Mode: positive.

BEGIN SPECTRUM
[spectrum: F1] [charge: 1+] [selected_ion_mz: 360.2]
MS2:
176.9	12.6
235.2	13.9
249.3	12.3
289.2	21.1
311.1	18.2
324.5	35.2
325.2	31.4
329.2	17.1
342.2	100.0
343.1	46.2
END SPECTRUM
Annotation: Ion formula probably C18H34NO6+. The call may need more than this one scan. The spectrum may be mixed. Elutes at 67.4 min. CE 35.

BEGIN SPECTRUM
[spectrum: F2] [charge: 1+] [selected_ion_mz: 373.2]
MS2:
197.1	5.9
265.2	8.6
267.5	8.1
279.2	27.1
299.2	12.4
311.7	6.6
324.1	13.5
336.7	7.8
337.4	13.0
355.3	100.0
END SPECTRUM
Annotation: Ion formula probably C23H33O4+. The call may need more than this one scan. Elutes at 67.3 min. CE 35.

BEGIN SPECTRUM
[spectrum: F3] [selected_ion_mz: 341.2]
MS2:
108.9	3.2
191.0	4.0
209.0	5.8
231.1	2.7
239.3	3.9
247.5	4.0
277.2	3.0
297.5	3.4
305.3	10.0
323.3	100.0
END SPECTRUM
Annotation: Ion formula probably C23H33O2+. The call may need more than this one scan. Elutes at 67.6 min. CE 35.

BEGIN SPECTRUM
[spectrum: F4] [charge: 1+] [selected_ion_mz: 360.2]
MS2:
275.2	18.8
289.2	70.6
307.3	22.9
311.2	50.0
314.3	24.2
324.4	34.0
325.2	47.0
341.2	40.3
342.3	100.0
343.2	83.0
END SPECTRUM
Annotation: Ion formula probably C18H34NO6+. The call may need more than this one scan. Elutes at 67.0 min. CE 35.

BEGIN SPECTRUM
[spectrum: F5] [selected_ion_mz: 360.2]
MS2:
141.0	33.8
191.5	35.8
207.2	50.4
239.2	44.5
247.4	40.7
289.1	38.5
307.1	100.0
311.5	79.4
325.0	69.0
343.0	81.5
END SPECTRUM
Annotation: Ion formula probably C18H34NO6+. The call may need more than this one scan. Elutes at 67.4 min. CE 35.

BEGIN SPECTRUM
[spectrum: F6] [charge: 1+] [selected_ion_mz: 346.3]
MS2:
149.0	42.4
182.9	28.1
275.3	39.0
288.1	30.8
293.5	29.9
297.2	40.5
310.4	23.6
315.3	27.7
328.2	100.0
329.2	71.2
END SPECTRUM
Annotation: Ion formula probably C18H36NO5+. The call may need more than this one scan. Elutes at 66.8 min. CE 35.

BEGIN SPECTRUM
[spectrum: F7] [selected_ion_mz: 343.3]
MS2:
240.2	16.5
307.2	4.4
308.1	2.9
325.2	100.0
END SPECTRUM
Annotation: Ion formula probably C20H39O2S+. The call may need more than this one scan. Elutes at 67.3 min. CE 35.

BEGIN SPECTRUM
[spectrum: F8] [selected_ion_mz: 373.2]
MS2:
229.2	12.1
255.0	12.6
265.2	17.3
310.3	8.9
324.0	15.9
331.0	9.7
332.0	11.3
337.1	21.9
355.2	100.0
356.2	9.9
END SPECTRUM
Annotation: Ion formula probably C23H33O4+. The call may need more than this one scan. Elutes at 66.8 min. CE 35.

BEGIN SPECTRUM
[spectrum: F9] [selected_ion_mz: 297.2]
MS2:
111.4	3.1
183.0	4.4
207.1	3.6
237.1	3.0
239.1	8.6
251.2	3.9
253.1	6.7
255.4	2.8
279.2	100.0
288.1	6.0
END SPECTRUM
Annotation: Ion formula probably C18H33O3+. The call may need more than this one scan. Elutes at 67.5 min. CE 35.

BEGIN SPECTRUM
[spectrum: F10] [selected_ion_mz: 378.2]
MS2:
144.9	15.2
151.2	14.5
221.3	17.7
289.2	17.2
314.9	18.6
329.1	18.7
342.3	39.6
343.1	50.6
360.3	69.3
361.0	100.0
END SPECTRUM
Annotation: Ion formula probably C18H36NO7+. The call may need more than this one scan. Elutes at 67.3 min. CE 35.

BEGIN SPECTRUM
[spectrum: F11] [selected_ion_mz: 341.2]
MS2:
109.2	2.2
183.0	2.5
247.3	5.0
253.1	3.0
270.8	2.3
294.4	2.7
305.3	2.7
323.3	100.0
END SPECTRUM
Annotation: Ion formula probably C23H33O2+. The call may need more than this one scan. Elutes at 67.2 min. CE 35.

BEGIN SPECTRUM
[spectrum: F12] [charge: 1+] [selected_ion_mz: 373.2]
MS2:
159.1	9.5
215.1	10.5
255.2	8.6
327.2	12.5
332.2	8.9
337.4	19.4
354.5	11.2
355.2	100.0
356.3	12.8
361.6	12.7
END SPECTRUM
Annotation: Ion formula probably C23H33O4+. The call may need more than this one scan. Elutes at 67.2 min. CE 35.

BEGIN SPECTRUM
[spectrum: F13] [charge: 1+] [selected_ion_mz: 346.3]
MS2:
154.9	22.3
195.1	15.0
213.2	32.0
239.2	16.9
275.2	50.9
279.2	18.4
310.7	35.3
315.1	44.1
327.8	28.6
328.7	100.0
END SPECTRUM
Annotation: Ion formula probably C18H36NO5+. The call may need more than this one scan. Elutes at 67.2 min. CE 35.

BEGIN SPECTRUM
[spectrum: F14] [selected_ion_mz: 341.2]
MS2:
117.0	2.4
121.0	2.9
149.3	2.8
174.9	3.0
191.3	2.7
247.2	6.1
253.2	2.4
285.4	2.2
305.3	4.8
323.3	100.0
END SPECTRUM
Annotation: Ion formula probably C23H33O2+. The call may need more than this one scan. Elutes at 67.5 min. CE 35.

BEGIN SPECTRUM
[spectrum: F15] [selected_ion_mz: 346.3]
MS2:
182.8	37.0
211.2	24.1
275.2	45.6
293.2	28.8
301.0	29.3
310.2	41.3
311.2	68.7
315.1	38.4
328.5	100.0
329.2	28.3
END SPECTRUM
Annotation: Ion formula probably C18H36NO5+. The call may need more than this one scan. Elutes at 66.8 min. CE 35.

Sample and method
Instrument: LTQ-FT (Thermo Fisher Scientific)
This injection: blank or medium control
Dataset: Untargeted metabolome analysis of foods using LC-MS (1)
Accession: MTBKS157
